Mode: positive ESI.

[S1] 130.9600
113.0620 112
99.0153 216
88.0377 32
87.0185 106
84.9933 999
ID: Reads as inorganic or metal-containing ion. A better scan would help confirm this. Retention 90 s.

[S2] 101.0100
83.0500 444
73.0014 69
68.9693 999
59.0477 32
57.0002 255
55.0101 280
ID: Reads as inorganic or metal-containing ion. A better scan would help confirm this. Retention 90 s.

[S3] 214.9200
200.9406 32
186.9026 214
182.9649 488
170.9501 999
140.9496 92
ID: Reads as inorganic or metal-containing ion. A better scan would help confirm this. Retention 96 s.

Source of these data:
Organism: Homo sapiens
Acquired on: LTQ Orbitrap Velos (Thermo Scientific)
Study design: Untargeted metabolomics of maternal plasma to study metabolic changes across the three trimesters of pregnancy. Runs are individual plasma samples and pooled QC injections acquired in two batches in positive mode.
Sample: material: maternal plasma
Data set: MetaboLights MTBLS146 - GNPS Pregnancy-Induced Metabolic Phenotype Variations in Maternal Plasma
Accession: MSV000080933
